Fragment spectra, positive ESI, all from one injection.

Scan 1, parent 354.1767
(55.0545, 2903)[C4H7+] (83.0857, 663)[C6H11+] (85.0286, 1207)[C4H5O2+] (91.0575, 680) (97.1015, 10000)[C7H13+] (125.0963, 1266)[C8H13O+] (130.0652, 653) (137.0600, 1310)[C8H9O2+] (143.1072, 2942)[C8H15O2+] (150.0913, 897)[C9H12NO+] (169.0651, 1884)[C12H9O+] (178.0867, 723)[C10H12NO2+] (215.0599, 578) (218.9050, 1354) (225.0217, 598) (243.0331, 1705) (261.0440, 571) (308.9002, 742)
Best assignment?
C14H28NO9+; most likely C14H24O9 as [M+NH4]+. No structure assigned. A better scan would help confirm this. Energy setting: 40.

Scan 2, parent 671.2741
(91.0672, 215) (114.9213, 196) (162.0620, 127) (206.1389, 203) (298.9101, 211) (309.0255, 189) (378.2487, 131) (390.9397, 179) (421.2729, 205) (427.3133, 176) (434.1568, 189) (448.2701, 209) (479.5307, 108) (495.2414, 10000)[C20H40NaO12+] (592.1777, 244)
Which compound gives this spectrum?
Tentative composition C26H48NaO18+. This ion alone may not settle the call. Energy setting: 30.

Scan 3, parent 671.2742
(53.0351, 392) (58.0583, 227) (70.0651, 383) (81.9846, 427) (178.2115, 376) (189.9707, 416) (190.1105, 423) (229.8464, 223) (243.1208, 447)[C10H20NaO5+] (299.2049, 412) (301.2176, 443)[C20H29O2+] (354.1034, 233) (393.2172, 260) (437.2361, 10000)[C18H38NaO10+] (466.5340, 378) (495.2413, 4817)[C20H40NaO12+] (544.3940, 424)
Identity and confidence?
Tentative composition C26H48NaO18+. This ion alone may not settle the call. Energy setting: 50.

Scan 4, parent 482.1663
(82.0653, 7046)[C5H8N+] (84.0444, 914)[C4H6NO+] (114.0662, 617) (135.0443, 2695)[C8H7O2+] (166.0860, 1672)[C9H12NO2+] (167.0700, 1122)[C9H11O3+] (184.0970, 7212)[C9H14NO3+] (186.0918, 639)[C12H12NO+] (192.1019, 720)[C11H14NO2+] (252.2152, 572) (283.1237, 603) (288.1234, 722)[C16H18NO4+] (306.1335, 10000)[C16H20NO5+] (306.1698, 1621)[C17H24NO4+] (402.1161, 560) (458.8782, 687) (464.4090, 574) (482.1668, 879)[C22H28NO11+ precursor]
What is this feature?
C22H28NO11+; most likely C22H27NO11 as [M+H]+. No structure assigned. Energy setting: 30.

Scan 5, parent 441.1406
(74.8828, 269) (137.0600, 10000)[C8H9O2+] (141.0182, 276) (215.0595, 1224) (219.1018, 248) (224.1019, 234) (233.0695, 300) (247.0969, 523)[C14H15O4+] (247.1336, 246) (257.0699, 1368) (259.0848, 244) (259.1032, 387) (265.1061, 1470) (265.1406, 2424) (265.1549, 333) (275.0807, 1365) (315.1578, 244) (353.1276, 251)
Which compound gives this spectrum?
Tentative composition C20H25O11+. This ion alone may not settle the call. Energy setting: 30.

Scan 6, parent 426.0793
(150.0911, 537)[C9H12NO+] (151.0990, 1172)[C9H13NO+•] (165.0660, 2218)[C8H9N2O2+] (168.1019, 1284)[C9H14NO2+] (182.0635, 4807)[C9H12NOS+] (192.1040, 347) (196.0180, 573)[C7H6N3O2S+] (216.0657, 614) (218.0806, 361) (249.1093, 632) (249.1468, 369) (250.1116, 1005) (250.1486, 509) (313.1423, 1066)[C17H19N3O3+•] (342.9807, 338) (346.1222, 10000)[C17H20N3O3S+ (loss of SO3)] (346.1464, 534) (352.2012, 388)
What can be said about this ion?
C17H20N3O6S2+; most likely C17H19N3O6S2 as [M+H]+. No structure assigned. Energy setting: 30.

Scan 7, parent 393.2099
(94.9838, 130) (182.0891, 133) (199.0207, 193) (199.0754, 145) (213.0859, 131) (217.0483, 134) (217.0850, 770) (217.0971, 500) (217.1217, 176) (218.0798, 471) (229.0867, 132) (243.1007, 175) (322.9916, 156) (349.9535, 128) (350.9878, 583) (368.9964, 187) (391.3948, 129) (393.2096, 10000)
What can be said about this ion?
The ion is C16H34NaO9+. This ion alone may not settle the call. Energy setting: 30.

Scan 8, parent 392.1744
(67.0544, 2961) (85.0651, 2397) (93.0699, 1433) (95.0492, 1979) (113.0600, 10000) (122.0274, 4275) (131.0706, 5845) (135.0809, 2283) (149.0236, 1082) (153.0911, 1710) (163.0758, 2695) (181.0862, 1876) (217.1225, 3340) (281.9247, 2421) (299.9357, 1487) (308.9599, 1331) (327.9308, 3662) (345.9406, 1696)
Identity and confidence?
Tentative formulas, best first: C17H30NO7S+ (score 0.54, explains 77%). If C17H30NO7S+: assigned ions: 217.1225 C14H17O2+, 181.0862 C10H13O3+, 163.0758 C10H11O2+, 153.0911 C9H13O2+, 149.0236 C8H5O3+, 135.0809 C9H11O+, 131.0706 C6H11O3+, 122.0274 C3H8NO2S+, 113.0600 C6H9O2+, 95.0492 C6H7O+, 93.0699 C7H9+, 85.0651 C5H9O+, 67.0544 C5H7+. Energy setting: 30.

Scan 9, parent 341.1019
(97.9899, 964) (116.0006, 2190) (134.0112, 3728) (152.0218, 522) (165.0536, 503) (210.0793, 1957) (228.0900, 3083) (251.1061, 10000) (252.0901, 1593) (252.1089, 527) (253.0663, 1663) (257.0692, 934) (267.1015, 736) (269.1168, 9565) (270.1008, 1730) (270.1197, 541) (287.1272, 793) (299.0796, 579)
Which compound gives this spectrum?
Tentative formulas, best first: C11H21N2O8S+ (score 0.12, explains 81%). Energy setting: 30.

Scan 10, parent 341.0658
(56.0495, 585)[C3H6N+] (79.0545, 196) (84.0446, 2805)[C4H6NO+] (85.0284, 468)[C4H5O2+] (95.9061, 268) (103.0578, 1628)[C5H11S+] (114.0371, 692)[C5H8NS+] (130.0499, 10000)[C5H8NO3+] (137.8350, 201) (152.8138, 360) (164.1542, 352) (169.1332, 397) (179.9779, 926)[C4H6NO3S2+] (186.0482, 311) (189.8817, 345) (281.0689, 399) (305.8922, 356)
What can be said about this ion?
[M+H]+ of C11H20N2O4S3; best candidate, uncertain: Thujan-3-ol, CC(=O)NC(CSC(S)=NCCCC[S+](C)[O-])C(=O)O. Energy setting: 30.
Chance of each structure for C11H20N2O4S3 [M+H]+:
0.62 Thujan-3-ol, CC(=O)NC(CSC(S)=NCCCC[S+](C)[O-])C(=O)O
0.38 none of these

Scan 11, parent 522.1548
(346.1224, 630)[C17H20N3O3S+] (504.2348, 116) (522.1545, 10000)[C23H28N3O9S+ precursor]
Which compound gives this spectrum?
Tentative composition C23H28N3O9S+. A better scan would help confirm this. Energy setting: 15.

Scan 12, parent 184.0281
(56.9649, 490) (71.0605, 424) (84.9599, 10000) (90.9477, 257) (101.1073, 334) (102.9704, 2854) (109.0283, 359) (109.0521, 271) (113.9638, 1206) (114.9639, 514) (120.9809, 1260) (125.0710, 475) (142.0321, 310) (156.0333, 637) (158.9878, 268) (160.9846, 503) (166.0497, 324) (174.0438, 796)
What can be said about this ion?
Likely inorganic or metal-containing ion. Energy setting: 30.

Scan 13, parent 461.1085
(103.0392, 404)[C4H7O3+] (285.0760, 10000)[C16H13O5+] (285.2172, 105)
Which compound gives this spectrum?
Tentative composition C22H21O11+. Energy setting: 25.

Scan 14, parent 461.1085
(103.0391, 379) (285.0759, 10000)[C16H13O5+] (285.2174, 149)
What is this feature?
Tentative composition C22H21O11+. Energy setting: 30.

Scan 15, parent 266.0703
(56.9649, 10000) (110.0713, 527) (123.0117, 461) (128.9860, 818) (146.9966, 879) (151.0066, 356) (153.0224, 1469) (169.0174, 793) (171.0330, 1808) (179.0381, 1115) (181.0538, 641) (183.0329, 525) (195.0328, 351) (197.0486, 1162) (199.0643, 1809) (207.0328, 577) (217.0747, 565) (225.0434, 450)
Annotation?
Probably not a sample metabolite as such: calcium adduct ion, CaC11H16NO4+. Energy setting: 60.

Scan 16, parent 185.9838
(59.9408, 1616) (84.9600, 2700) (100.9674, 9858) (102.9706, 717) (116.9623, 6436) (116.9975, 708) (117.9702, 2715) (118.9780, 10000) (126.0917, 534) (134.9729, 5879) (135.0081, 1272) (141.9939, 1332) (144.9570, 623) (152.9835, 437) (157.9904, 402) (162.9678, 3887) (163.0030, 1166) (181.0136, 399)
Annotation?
Likely inorganic or metal-containing ion. Energy setting: 25.

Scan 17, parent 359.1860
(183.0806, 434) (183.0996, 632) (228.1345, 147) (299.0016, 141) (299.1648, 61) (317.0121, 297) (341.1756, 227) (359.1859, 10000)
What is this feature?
Tentative composition C21H27O5+. Energy setting: 15.

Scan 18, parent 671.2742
(437.2360, 3093)[C18H38NaO10+] (495.2415, 10000)[C20H40NaO12+]
What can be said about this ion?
Tentative composition C26H48NaO18+. This ion alone may not settle the call. Energy setting: 40.

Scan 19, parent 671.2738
(393.2096, 116) (437.2356, 10000)[C18H38NaO10+] (495.2412, 4812)[C20H40NaO12+]
Which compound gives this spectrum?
Tentative composition C26H48NaO18+. This ion alone may not settle the call. Energy setting: 50.

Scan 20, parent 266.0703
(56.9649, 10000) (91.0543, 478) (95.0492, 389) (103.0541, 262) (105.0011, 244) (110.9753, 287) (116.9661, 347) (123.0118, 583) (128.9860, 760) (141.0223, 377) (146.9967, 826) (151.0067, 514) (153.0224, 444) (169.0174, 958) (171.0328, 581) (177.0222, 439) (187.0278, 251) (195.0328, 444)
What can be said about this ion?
Likely metal adduct ion. A better scan would help confirm this. Energy setting: 80.

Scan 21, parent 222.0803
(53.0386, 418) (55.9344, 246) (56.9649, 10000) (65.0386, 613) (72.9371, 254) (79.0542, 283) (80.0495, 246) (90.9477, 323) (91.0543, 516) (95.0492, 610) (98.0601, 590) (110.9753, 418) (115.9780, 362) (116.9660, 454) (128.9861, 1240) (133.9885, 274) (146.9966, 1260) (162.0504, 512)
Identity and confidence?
Fragments with one fitting formula: 98.0601 C5H8NO+, 91.0543 C7H7+, 65.0386 C5H5+. Energy setting: 80.

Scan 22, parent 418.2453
(114.0661, 152)[C4H8N3O+] (138.0661, 125)[C6H8N3O+] (143.0854, 57)[C11H11+] (156.0767, 116)[C6H10N3O2+] (178.2258, 146) (189.0907, 234)[C12H13O2+] (238.1447, 65)[C13H20NO3+] (261.1008, 217)[C14H15NO4+•] (418.2450, 10000)[C21H32N5O4+ precursor]
What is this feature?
[M+H]+ of C21H31N5O4; best candidate, uncertain: O=C1CC2(CCCC2)C(O)C(=O)N1CCCCN1CCN(c2ncc(O)cn2)CC1. A better scan would help confirm this. Energy setting: 25.
Chance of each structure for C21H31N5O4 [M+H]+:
0.66 O=C1CC2(CCCC2)C(O)C(=O)N1CCCCN1CCN(c2ncc(O)cn2)CC1
0.34 none of these

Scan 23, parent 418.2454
(189.0910, 256)[C12H13O2+] (261.1003, 134)[C14H15NO4+•] (418.2449, 10000)[C21H32N5O4+ precursor]
Annotation?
C21H32N5O4+; most likely C21H31N5O4 as [M+H]+. No structure assigned. Likely class: Diazinanes. A better scan would help confirm this. Energy setting: 20.
Chance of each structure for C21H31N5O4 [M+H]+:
0.35 O=C1CC2(CCCC2)C(O)C(=O)N1CCCCN1CCN(c2ncc(O)cn2)CC1
0.06 O=C1CC2(CCCC2)C(C(=O)NCCCCN2CCN(c3ncc(O)cn3)CC2)O1 (in silico)
0.59 none of these

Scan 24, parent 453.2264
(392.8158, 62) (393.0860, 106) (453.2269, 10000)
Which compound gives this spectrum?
The ion is C19H37N2O8S+. A better scan would help confirm this. Energy setting: 10.

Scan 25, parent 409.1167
(233.0794, 114) (302.0218, 10000) (320.0324, 3625)[C15H11ClNO5+ (loss of C4H11NO)] (330.0527, 264) (348.0637, 2566)[C17H15ClNO5+ (loss of C2H7NO)] (364.0589, 171) (366.0742, 4600)[C17H17ClNO6+ (loss of C2H5N)] (392.0899, 1086)[C19H19ClNO6+ (loss of NH3)] (409.1162, 7212)[C19H22ClN2O6+ precursor]
Which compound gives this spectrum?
C19H22ClN2O6+; most likely C19H21ClN2O6 as [M+H]+. No structure assigned. Energy setting: 25.

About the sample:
Organism listed for the study: Homo sapiens
Project: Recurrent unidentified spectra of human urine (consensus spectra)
